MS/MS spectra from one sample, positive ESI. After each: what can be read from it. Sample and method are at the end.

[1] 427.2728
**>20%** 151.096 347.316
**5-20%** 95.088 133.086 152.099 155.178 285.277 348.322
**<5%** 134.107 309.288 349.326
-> Likely 2-[2-(2-tetradecoxyethoxy)ethoxy]ethyl hydrogen sulfate, CCCCCCCCCCCCCCOCCOCCOCCOS(=O)(=O)O or a close isomer (C20H42O7S, [M+H]+). Confidence 0.71. Observed at 7.3 min.
Annotated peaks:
- 347.316 C20H43O4+
- 285.277 C18H37O2+
- 155.178 C11H23+
- 151.096 C6H15O4+
- 133.086 C6H13O3+
Chance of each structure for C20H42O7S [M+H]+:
- 2-[2-(2-tetradecoxyethoxy)ethoxy]ethyl hydrogen sulfate, CCCCCCCCCCCCCCOCCOCCOCCOS(=O)(=O)O 71%
- not listed 29%

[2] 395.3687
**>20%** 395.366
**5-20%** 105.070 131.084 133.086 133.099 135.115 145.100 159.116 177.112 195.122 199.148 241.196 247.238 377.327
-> Tentative composition C29H47+. This scan alone may not settle the call. Confidence 0.76. Observed at 7.0 min.
Annotated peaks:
- 395.366 C29H47+ precursor
- 247.238 C18H31+
- 241.196 C18H25+
- 199.148 C15H19+
- 159.116 C12H15+
- 145.100 C11H13+
- 135.115 C10H15+
- 133.099 C10H13+
- 131.084 C10H11+
- 105.070 C8H9+
Chance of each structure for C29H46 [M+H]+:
- CCC(C=CC(C)C1CCC2C3CC=C4C=CCCC4(C)C3CCC12C)C(C)C 7%
- CCC(C=CC(C)C1CCC2C3CC=C4CC=CCC4(C)C3CCC12C)C(C)C 7%
- C=CC(C=CC(C)C1CCC2C3CC=C4CCCCC4(C)C3CCC12C)C(C)C 5%
- CC=C(CCC(C)C1CCC2C3CC=C4C=CCCC4(C)C3CCC12C)C(C)C 5%
- not listed 76%

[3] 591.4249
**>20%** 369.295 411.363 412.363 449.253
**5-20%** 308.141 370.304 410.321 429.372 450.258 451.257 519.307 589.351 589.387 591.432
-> Tentative composition C35H59O7+. Confidence 0.57. Observed at 7.3 min.
Annotated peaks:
- 449.253 C25H37O7+
- 429.372 C29H49O2+
- 411.363 C29H47O+
- 369.295 C22H41O4+

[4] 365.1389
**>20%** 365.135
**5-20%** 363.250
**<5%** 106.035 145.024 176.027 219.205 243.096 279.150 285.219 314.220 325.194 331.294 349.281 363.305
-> Tentative composition C20H22NaO5+. This ion alone may not settle the call. Observed at 7.2 min.

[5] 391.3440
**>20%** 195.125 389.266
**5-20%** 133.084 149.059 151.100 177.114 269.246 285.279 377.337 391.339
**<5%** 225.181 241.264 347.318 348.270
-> Composition C22H47O5+; not identified further. This scan alone may not settle the call. Much of the strong signal is not assigned to this ion. Observed at 7.4 min.

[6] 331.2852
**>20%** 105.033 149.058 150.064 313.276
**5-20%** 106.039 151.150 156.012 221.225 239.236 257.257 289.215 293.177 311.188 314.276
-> Tentative composition C19H39O4+. Much of the strong signal is not assigned to this ion. Observed at 7.1 min.

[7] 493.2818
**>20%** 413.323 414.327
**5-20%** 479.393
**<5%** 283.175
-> Likely CCCCCCCCCCCCCCOCCOCCOCCOCCOS(=O)(=O)O or a close isomer (C22H46O8S, [M+Na]+). Confidence 0.72. Observed at 7.3 min.
Annotated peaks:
- 413.323 C22H46NaO5+
- 283.175 C12H27O7+
Chance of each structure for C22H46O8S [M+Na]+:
- CCCCCCCCCCCCCCOCCOCCOCCOCCOS(=O)(=O)O 72%
- not listed 28%

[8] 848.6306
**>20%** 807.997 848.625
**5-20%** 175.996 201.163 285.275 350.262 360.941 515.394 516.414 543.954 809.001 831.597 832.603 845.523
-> Composition C42H90NO15+; not identified further. This scan alone may not settle the call. Observed at 7.2 min.

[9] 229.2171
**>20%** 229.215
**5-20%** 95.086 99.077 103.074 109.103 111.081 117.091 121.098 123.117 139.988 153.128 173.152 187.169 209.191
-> Tentative composition C14H29O2+. Observed at 6.9 min.

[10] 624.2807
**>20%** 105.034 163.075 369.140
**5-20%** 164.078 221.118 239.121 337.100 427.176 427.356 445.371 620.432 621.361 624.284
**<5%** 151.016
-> Composition C34H42NO10+; not identified further. Class: Benzene and substituted derivatives. This scan alone may not settle the call. Confidence 0.93. Observed at 6.9 min.
Annotated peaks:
- 624.284 C34H42NO10+ precursor
- 221.118 C13H17O3+
- 163.075 C10H11O2+
- 105.034 C7H5O+

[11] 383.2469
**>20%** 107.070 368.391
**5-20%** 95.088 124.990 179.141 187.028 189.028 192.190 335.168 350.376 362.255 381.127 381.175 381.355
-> [M+H]+ of C18H38O6S; a weak lead is 2-(2-tetradecoxyethoxy)ethyl hydrogen sulfate, CCCCCCCCCCCCCCOCCOCCOS(=O)(=O)O or something close to it. This scan alone may not settle the call. Confidence 0.57. Observed at 7.1 min.
Annotated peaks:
- 187.028 C4H11O6S+
- 179.141 C12H19O+
- 124.990 C2H5O4S+
- 107.070 C4H11O3+
Chance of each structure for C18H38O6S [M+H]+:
- 2-(2-tetradecoxyethoxy)ethyl hydrogen sulfate, CCCCCCCCCCCCCCOCCOCCOS(=O)(=O)O 57%
- not listed 43%

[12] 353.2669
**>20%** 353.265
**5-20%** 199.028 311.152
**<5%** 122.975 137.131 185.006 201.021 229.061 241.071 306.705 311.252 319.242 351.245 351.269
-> Tentative composition C21H37O4+. This scan alone may not settle the call. Observed at 7.1 min.

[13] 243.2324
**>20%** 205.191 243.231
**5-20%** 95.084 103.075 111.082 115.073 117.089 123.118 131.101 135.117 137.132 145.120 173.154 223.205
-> Tentative composition C15H31O2+. Observed at 7.2 min.

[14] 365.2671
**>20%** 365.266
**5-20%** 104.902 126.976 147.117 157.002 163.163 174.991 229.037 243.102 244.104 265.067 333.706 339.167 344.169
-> Tentative composition C20H38NaO4+. This ion alone may not settle the call. Observed at 7.0 min.

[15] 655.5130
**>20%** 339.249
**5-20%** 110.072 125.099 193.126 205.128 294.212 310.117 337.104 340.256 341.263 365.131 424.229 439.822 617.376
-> Tentative composition C36H72NaO8+. This scan alone may not settle the call. Confidence 0.79. Observed at 6.9 min.

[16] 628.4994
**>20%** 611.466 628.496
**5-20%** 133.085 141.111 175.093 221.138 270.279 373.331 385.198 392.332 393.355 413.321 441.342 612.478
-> Tentative composition C32H70NO10+. This scan alone may not settle the call. Observed at 7.3 min.

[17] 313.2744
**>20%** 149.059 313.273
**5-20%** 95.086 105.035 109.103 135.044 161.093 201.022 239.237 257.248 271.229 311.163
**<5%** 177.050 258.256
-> Tentative composition C19H37O3+. This ion alone may not settle the call. Observed at 7.2 min.

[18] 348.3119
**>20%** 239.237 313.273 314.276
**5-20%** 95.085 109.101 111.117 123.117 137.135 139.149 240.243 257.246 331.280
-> A weak lead: MG 16:0, C19H38O4, [M+NH4]+. Confidence 0.53. Observed at 7.2 min.
Annotated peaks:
- 331.280 C19H39O4+
- 313.273 C19H37O3+
- 257.246 C16H33O2+
- 239.237 C16H31O+
- 139.149 C10H19+
- 123.117 C9H15+
- 111.117 C8H15+
- 109.101 C8H13+
- 95.085 C7H11+

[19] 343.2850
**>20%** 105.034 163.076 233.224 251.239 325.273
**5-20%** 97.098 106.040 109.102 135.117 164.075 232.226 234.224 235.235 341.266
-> Tentative composition C20H39O4+. Observed at 7.0 min.

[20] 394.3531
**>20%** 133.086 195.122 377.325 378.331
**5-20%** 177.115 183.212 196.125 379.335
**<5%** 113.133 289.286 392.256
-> Likely formula C21H44O5 ([M+NH4]+, ion C21H48NO5+). Confidence 0.76. Observed at 6.9 min.
Annotated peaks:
- 377.325 C21H45O5+
- 195.122 C8H19O5+
- 113.133 C8H17+
Chance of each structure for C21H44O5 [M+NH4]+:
- 2-[2-[2-(2-tridecoxyethoxy)ethoxy]ethoxy]ethanol, CCCCCCCCCCCCCOCCOCCOCCOCCO 10%
- not listed 90%

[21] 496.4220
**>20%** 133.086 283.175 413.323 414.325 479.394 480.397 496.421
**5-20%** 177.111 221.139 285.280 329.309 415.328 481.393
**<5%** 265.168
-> Tentative composition C26H58NO7+. This ion alone may not settle the call. Observed at 7.4 min.

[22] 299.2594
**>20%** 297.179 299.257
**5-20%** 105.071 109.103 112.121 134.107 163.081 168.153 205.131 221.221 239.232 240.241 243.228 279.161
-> Tentative composition C18H35O3+. This scan alone may not settle the call. Observed at 6.9 min.

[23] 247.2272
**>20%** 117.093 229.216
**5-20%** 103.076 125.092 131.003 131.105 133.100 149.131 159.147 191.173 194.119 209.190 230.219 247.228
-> Tentative composition C14H31O3+. This ion alone may not settle the call. Confidence 0.78. Observed at 7.0 min.
Annotated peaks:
- 247.228 C14H31O3+ precursor
- 229.216 C14H29O2+
- 149.131 C11H17+
- 131.105 C7H15O2+
- 103.076 C5H11O2+

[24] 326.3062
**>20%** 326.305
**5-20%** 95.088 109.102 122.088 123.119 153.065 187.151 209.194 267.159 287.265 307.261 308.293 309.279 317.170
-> Composition C20H40NO2+; not identified further. Observed at 6.9 min.

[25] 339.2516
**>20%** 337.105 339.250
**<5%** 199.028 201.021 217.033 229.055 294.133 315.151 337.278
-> Tentative composition C18H36NaO4+. This ion alone may not settle the call. Observed at 6.9 min.

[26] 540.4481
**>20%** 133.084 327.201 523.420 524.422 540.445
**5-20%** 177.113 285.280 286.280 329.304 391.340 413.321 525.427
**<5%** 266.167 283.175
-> [M+NH4]+ of C28H58O8; a weak lead is CCCCCCCCCCCCCCOCCOCCOCCOCCOCCOCCOCCO or something close to it. Confidence 0.62. Observed at 7.3 min.
Annotated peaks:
- 540.445 C28H62NO8+ precursor
- 523.420 C28H59O8+
- 391.340 C22H47O5+
- 327.201 C14H31O8+
- 285.280 C18H37O2+
- 283.175 C12H27O7+
Chance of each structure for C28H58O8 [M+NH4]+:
- CCCCCCCCCCCCCCOCCOCCOCCOCCOCCOCCOCCO 62%
- not listed 38%

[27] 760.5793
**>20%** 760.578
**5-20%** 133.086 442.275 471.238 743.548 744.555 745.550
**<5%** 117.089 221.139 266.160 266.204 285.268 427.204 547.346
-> Tentative composition C38H82NO13+. This scan alone may not settle the call. Observed at 7.2 min.

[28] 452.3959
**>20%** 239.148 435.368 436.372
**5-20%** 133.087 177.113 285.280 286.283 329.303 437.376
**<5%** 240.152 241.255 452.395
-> [M+NH4]+ of C24H50O6; a weak lead is CCCCCCCCCCCCCCOCCOCCOCCOCCOCCO or something close to it. Confidence 0.57. Observed at 7.4 min.
Annotated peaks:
- 452.395 C24H54NO6+ precursor
- 435.368 C24H51O6+
- 239.148 C10H23O6+
Chance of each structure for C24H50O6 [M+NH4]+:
- CCCCCCCCCCCCCCOCCOCCOCCOCCOCCO 57%
- not listed 43%

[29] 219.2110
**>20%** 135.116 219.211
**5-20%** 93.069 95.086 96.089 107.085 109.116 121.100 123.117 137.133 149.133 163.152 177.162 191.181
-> Tentative composition C16H27+. Confidence 0.82. Observed at 7.2 min.
Annotated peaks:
- 219.211 C16H27+ precursor
- 177.162 C13H21+
- 149.133 C11H17+
- 137.133 C10H17+
- 135.116 C10H15+
- 123.117 C9H15+
- 121.100 C9H13+
- 107.085 C8H11+
- 95.086 C7H11+
- 93.069 C7H9+
Chance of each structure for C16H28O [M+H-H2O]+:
- 3,7,11-trimethyltrideca-1,6,10-trien-3-ol, C=CC(C)(O)CCC=C(C)CCC=C(C)CC 32%
- 3,7,12-trimethyltrideca-1,6,10-trien-3-ol, C=CC(C)(O)CCC=C(C)CCC=CC(C)C 5%
- 1-(2-ethylcyclopropyl)undeca-2,4-dien-6-ol, CCCCCC(O)C=CC=CCC1CC1CC 4%
- not listed 59%

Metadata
Species: Homo sapiens
MS platform: maXis
Material: skin swab
Dataset: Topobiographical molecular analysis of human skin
